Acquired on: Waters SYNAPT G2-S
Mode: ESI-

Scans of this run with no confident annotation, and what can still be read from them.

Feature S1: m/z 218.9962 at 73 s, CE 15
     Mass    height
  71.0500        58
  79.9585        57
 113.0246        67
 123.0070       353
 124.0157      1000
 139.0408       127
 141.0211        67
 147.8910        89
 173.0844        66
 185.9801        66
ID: Ion C7H7O6S-, likely [M-H]- of C7H8O6S; structure open. This scan alone may not settle the call.
Peaks:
- 71.0500: C4H7O-
- 113.0246: C5H5O3-
- 139.0408: C7H7O3- (loss of SO3)

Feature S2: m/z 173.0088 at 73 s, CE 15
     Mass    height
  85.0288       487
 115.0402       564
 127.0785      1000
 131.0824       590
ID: Ion C6H5O6-, likely [M-H]- of C6H6O6; structure open. Much of the strong signal is not assigned to this ion.

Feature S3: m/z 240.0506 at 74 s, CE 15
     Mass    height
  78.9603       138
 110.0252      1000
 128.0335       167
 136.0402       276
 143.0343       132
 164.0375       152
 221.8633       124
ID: Ion C10H10NO6-, likely [M-H]- of C10H11NO6; structure open.
Peaks:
- 110.0252: C5H4NO2-
- 136.0402: C7H6NO2-
- 143.0343: C6H7O4- (loss of C4H3NO2)

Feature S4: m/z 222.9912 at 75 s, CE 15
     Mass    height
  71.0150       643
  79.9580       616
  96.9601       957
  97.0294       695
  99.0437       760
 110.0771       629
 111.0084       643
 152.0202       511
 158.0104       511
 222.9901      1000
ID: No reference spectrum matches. Ranked ion formulas (unconfirmed): C6H7O7S- 0.91. The first would be C6H8O7S as [M-H]-. Under C6H7O7S-: peaks explained: 111.0084 C5H3O3-, 99.0437 C5H7O2-, 97.0294 C5H5O2-, 96.9601 HO4S-, 71.0150 C3H3O2-.

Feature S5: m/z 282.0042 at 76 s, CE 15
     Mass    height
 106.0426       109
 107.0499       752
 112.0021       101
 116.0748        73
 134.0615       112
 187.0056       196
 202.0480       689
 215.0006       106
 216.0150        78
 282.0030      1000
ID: Tentatively tyrosine O-sulfate, NC(Cc1ccc(OS(=O)(=O)O)cc1)C(=O)O (C9H11NO6S, [M+Na-2H]-). Class: Carboxylic acids and derivatives. This ion alone may not settle the call.
Peaks:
- 107.0499: C7H7O-
- 112.0021: C2H3NNaO3-
- 134.0615: C8H8NO-
- 202.0480: C9H9NNaO3- (loss of SO3)
- 282.0030: precursor

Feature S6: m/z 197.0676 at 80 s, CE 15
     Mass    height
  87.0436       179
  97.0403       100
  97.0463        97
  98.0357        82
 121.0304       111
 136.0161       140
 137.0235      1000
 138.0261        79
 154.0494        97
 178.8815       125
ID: Ion formula probably C7H9N4O3-. This scan alone may not settle the call.

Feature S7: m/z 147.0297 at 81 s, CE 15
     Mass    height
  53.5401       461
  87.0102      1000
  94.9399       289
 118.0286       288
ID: Ion formula C5H7O5-; adduct and structure open. This scan alone may not settle the call.

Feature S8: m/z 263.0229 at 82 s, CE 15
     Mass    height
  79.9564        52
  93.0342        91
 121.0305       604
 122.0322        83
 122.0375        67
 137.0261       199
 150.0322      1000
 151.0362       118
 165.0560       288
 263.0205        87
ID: Ion formula probably C9H11O7S-.
Ranked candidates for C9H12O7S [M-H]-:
- COc1cc(C(O)CO)ccc1OS(=O)(=O)O 0.46
- not listed 0.54
Peaks:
- 93.0342: C6H5O-
- 121.0305: C7H5O2-
- 165.0560: C9H9O3- (loss of H2O4S)
- 263.0205: precursor

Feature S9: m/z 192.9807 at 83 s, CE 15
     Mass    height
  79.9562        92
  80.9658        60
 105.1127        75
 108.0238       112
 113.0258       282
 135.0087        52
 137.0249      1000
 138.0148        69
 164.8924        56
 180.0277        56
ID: Ion formula probably C5H5O6S-. This scan alone may not settle the call. Much of the strong signal is not assigned to this ion.

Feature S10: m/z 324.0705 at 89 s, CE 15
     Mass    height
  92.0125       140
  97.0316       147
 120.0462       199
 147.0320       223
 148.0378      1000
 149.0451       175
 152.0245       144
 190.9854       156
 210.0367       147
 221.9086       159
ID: Ion formula probably C14H14NO8-. This scan alone may not settle the call.
Peaks:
- 120.0462: C7H6NO-
- 149.0451: C5H9O5-

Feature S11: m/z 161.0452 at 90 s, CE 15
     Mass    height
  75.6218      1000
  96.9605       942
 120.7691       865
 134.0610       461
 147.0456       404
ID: Ion formula probably C6H9O5-. Much of the strong signal is not assigned to this ion.

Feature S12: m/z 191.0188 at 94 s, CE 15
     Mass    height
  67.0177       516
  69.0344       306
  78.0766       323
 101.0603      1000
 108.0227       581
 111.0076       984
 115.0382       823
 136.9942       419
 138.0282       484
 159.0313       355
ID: Ion formula probably C6H7O7-. This scan alone may not settle the call. The spectrum may be mixed.

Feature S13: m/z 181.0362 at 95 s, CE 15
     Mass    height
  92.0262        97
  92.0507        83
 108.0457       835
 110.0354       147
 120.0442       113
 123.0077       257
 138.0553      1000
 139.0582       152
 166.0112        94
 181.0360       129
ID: Ion formula C6H5N4O3-; adduct and structure open. This scan alone may not settle the call. Much of the strong signal is not assigned to this ion.

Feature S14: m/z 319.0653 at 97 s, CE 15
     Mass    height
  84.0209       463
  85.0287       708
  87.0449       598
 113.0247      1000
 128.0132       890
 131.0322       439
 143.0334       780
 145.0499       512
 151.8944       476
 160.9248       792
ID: Ion formula probably C12H15O10-. This scan alone may not settle the call. Much of the strong signal is not assigned to this ion.

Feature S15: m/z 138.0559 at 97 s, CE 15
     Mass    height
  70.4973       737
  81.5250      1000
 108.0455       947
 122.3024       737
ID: Ion formula C7H8NO2-; adduct and structure open. This scan alone may not settle the call. Much of the strong signal is not assigned to this ion.

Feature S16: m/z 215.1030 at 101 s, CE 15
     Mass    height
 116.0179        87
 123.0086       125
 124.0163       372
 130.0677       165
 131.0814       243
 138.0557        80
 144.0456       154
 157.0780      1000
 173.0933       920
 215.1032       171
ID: Ion formula C9H15N2O4-; adduct and structure open. Class: Carboxylic acids and derivatives. This scan alone may not settle the call.
Peaks:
- 131.0814: C5H11N2O2- (loss of C4H4O2)
- 138.0557: C7H8NO2- (loss of C2H7NO2)
- 144.0456: C9H6NO- (loss of H9NO3)
- 173.0933: C7H13N2O3- (loss of C2H2O)
- 215.1032: precursor

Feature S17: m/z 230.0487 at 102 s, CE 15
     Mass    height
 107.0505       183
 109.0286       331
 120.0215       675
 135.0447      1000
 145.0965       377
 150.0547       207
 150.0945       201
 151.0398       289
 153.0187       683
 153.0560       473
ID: Ion C9H12NO4S-, likely [M-H]- of C9H13NO4S; structure open. Class: Organic sulfuric acids and derivatives. This scan alone may not settle the call.
Ranked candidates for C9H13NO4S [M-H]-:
- CN(C)Cc1cccc(OS(=O)(=O)O)c1 (in silico) 0.10
- not listed 0.90
Peaks:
- 107.0505: C7H7O-
- 109.0286: C6H5O2-
- 135.0447: C8H7O2- (loss of CH5NO2S)
- 150.0547: C8H8NO2- (loss of CH4O2S)
- 151.0398: C8H7O3- (loss of CH5NOS)
- 153.0187: C7H5O4- (loss of C2H7NS)
- 153.0560: C8H9O3- (loss of CH3NOS)

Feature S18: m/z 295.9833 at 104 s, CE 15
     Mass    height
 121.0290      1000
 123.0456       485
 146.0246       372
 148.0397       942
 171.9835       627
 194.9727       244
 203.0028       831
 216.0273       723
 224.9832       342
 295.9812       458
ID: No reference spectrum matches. Ranked ion formulas (unconfirmed): C12H7FNO3S2- 0.23. Precursor loses SO3 to 216.0273.

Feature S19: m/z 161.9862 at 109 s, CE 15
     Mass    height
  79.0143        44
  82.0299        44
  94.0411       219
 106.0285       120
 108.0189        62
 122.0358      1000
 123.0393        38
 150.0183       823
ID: Ion formula C4H4NO4S-; adduct and structure open. Much of the strong signal is not assigned to this ion.

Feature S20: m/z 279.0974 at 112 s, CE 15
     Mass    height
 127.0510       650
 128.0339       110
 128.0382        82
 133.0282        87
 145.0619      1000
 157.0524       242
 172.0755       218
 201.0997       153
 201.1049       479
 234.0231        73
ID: Ion C13H15N2O5-, likely [M-H]- of C13H16N2O5; structure open. Class: Carboxylic acids and derivatives.
Ranked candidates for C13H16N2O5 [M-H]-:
- 3-hydroxyphenylacetoylglutamine, NC(=O)CCC(NC(=O)Cc1cccc(O)c1)C(=O)O 0.13
- NC(=O)CCC(NC(=O)Cc1ccc(O)cc1)C(=O)O (in silico) 0.05
- not listed 0.82
Peaks:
- 127.0510: C5H7N2O2-
- 128.0339: C5H6NO3-
- 133.0282: C8H5O2-
- 145.0619: C5H9N2O3-
- 172.0755: C11H10NO-

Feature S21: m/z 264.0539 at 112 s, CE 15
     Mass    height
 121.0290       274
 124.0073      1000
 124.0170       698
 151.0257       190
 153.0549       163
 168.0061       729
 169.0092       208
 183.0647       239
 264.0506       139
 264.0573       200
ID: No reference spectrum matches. Ranked ion formulas (unconfirmed): C9H14NO6S- 0.57. The first would be C9H15NO6S as [M-H]-. Under C9H14NO6S-: fragment formulas: 183.0647 C9H11O4-, 153.0549 C8H9O3-, 151.0257 C4H7O6-, 124.0073 C2H6NO3S-, 121.0290 C7H5O2-.

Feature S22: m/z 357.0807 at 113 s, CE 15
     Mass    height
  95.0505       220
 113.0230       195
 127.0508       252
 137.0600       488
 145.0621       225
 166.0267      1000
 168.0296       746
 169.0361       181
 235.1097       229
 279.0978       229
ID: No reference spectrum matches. Ranked ion formulas (unconfirmed): C9H18N4O9P- 0.23.

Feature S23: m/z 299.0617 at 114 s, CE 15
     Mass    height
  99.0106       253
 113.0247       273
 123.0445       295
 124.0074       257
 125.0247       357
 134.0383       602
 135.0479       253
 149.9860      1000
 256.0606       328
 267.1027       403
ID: Ion formula probably C10H11N4O7-. This scan alone may not settle the call. Much of the strong signal is not assigned to this ion.

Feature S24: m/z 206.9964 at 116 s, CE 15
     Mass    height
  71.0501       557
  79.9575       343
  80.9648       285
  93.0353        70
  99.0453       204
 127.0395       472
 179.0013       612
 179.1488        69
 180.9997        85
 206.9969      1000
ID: Ion C6H7O6S-, likely [M-H]- of C6H8O6S; structure open.
Ranked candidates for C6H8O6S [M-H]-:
- furaneol sulfate, CC1=C(OS(=O)(=O)O)C(=O)C(C)O1 0.09
- 4.5-Dimethyl-3-hydroxy-2,5-dihydrofuran-2-one sulfate, CC1=C(OS(=O)(=O)O)C(=O)OC1C 0.06
- not listed 0.85
Peaks:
- 71.0501: C4H7O-
- 80.9648: HO3S-
- 93.0353: C6H5O-
- 99.0453: C5H7O2-
- 127.0395: C6H7O3- (loss of SO3)
- 179.0013: C5H7O5S- (loss of CO)
- 206.9969: precursor

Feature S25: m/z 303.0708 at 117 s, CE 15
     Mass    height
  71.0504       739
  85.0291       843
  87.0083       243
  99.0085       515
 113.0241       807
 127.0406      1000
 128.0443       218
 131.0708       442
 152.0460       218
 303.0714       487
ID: Ion formula probably C12H15O9-. This scan alone may not settle the call.
Peaks:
- 71.0504: C4H7O-
- 85.0291: C4H5O2-
- 87.0083: C3H3O3-
- 99.0085: C4H3O3-
- 113.0241: C5H5O3-
- 127.0406: C6H7O3-
- 131.0708: C6H11O3-
- 303.0714: precursor

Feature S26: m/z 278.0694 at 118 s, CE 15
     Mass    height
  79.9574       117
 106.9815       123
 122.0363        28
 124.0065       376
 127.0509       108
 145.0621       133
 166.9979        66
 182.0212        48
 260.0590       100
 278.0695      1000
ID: Ion formula probably C10H16NO6S-.
Peaks:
- 106.9815: C2H3O3S-
- 124.0065: C2H6NO3S-
- 260.0590: C10H14NO5S- (loss of H2O)
- 278.0695: precursor

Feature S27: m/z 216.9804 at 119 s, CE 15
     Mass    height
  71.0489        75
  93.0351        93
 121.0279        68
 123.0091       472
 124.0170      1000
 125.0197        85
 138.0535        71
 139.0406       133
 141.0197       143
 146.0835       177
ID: Ion formula probably C7H5O6S-.
Peaks:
- 93.0351: C6H5O-
- 141.0197: C6H5O4- (loss of CO2S)

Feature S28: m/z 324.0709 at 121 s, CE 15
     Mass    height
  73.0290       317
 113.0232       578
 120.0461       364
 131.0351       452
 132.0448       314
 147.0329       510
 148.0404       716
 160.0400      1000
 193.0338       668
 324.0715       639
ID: Ion C14H14NO8-, likely [M-H]- of C14H15NO8; structure open. This scan alone may not settle the call.
Peaks:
- 73.0290: C3H5O2-
- 113.0232: C5H5O3-
- 120.0461: C7H6NO-
- 131.0351: C5H7O4-
- 132.0448: C8H6NO-
- 148.0404: C8H6NO2-
- 160.0400: C9H6NO2-
- 193.0338: C6H9O7-
- 324.0715: precursor

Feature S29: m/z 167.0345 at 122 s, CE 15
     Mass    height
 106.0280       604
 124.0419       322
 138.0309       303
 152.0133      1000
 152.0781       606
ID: Ion formula probably C8H7O4-. Much of the strong signal is not assigned to this ion.

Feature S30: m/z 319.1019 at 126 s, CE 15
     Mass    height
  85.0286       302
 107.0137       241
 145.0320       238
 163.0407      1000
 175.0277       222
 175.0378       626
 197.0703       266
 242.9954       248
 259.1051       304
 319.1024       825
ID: Ion formula probably C13H19O9-. This scan alone may not settle the call.

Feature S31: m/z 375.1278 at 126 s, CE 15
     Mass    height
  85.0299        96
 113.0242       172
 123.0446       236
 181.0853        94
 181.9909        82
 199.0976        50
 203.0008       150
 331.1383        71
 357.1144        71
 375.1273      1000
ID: Ion formula probably C16H23O10-.
Peaks:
- 85.0299: C4H5O2-
- 113.0242: C5H5O3-
- 123.0446: C7H7O2-
- 181.0853: C10H13O3-
- 199.0976: C10H15O4-
- 331.1383: C15H23O8- (loss of CO2)
- 375.1273: precursor

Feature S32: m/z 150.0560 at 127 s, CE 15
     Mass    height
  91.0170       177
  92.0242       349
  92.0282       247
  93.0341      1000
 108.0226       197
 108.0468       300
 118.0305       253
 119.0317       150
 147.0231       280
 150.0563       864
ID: Ion formula C8H8NO2-; adduct and structure open. This scan alone may not settle the call.

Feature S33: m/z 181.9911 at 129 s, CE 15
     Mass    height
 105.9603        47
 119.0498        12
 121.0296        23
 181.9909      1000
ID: Likely Saccharin, O=C1NS(=O)(=O)c2ccccc21 (C7H5NO3S, [M-H]-).
Ranked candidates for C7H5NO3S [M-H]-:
- Saccharin, O=C1NS(=O)(=O)c2ccccc21 0.85
- not listed 0.15
Peaks:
- 105.9603: CNO3S- (loss of C6H4)
- 181.9909: precursor

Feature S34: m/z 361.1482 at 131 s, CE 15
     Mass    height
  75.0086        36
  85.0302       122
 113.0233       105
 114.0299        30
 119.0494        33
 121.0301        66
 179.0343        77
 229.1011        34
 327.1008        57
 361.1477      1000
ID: Ion formula probably C16H25O9-. This scan alone may not settle the call.
Peaks:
- 75.0086: C2H3O3-
- 85.0302: C4H5O2-
- 113.0233: C5H5O3-
- 119.0494: C8H7O-
- 121.0301: C7H5O2-
- 179.0343: C9H7O4-
- 361.1477: precursor
